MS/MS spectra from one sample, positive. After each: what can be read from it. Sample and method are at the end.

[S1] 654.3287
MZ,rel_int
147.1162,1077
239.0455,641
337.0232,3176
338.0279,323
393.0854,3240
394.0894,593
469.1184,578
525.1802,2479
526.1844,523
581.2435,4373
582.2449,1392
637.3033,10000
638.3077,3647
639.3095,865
Mass differences fit NH3 to 637.3033. Tentative composition C33H54NO8P2+. The call may need more than this one scan. tR 15.8 min.
Chance of each structure for C33H50O8P2 [M+NH4]+: CC(C)(C)c1ccc(OP2(=O)OCC3(CO2)COP(=O)(Oc2ccc(C(C)(C)C)cc2C(C)(C)C)OC3)c(C(C)(C)C)c1: 25% | not listed: 75%

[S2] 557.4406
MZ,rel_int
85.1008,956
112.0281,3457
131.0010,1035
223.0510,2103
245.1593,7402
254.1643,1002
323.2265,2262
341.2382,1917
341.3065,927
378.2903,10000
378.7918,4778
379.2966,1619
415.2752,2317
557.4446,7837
Small ions: 85.1008 C6H13+. tR 16.3 min.

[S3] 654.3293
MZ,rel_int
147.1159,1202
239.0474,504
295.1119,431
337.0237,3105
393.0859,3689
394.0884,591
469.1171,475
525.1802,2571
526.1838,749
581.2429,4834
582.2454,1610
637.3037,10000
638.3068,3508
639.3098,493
Mass differences fit NH3 to 637.3037. Small ions: 147.1159 C11H15+. Formula candidates: C42H44N3O4+ (score 0.21, explains 78%). tR 15.8 min.

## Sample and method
Sample origin: Burkholderia
Instrument: impact
Strain: Burkholderia dolosa AU0645
Extract: ethyl acetate
Medium: LB
Time: 48 h
Data set: Burkholderia trimethoprim LB
Repository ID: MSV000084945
